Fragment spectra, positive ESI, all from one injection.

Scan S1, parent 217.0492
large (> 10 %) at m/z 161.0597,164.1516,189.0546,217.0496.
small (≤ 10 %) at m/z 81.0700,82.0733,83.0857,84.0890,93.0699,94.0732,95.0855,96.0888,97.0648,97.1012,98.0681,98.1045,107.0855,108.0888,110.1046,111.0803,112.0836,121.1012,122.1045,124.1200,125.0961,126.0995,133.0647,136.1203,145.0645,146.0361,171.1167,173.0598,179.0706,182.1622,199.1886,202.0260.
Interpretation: Neutral losses: CO to 189.0546, CO2 to 173.0598. Fragments with one fitting formula: 145.0645 C10H9O+, 81.0700 C6H9+. It comes off at 6.6 min.

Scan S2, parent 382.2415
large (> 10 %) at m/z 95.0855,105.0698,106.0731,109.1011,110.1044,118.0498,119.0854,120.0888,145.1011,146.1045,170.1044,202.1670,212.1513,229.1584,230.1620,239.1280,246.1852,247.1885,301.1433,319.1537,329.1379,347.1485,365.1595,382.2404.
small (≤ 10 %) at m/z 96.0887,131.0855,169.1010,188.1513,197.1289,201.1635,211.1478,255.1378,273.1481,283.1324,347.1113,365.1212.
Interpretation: Fragments with one fitting formula: 119.0854 C9H11+, 118.0498 C4H8NO3+, 109.1011 C8H13+, 105.0698 C8H9+, 95.0855 C7H11+. It comes off at 5.2 min.

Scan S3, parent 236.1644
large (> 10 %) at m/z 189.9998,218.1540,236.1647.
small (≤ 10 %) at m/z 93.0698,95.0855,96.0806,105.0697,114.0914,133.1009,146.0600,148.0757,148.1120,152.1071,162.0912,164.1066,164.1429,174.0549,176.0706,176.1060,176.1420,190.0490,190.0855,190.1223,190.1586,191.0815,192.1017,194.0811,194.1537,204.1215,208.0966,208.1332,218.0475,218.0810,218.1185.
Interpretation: Neutral losses: H2O to 218.1540, C2H6O to 190.1223. The ion is C14H22NO2+. It comes off at 2.9 min.

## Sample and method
Source given for the study: Ocean Environmental Samples
Mass spectrometer: Q Exactive
Sample: method: Q Exactive LC-MS
Data set: 220420 PlumesBlooms EnvMetabOrbi
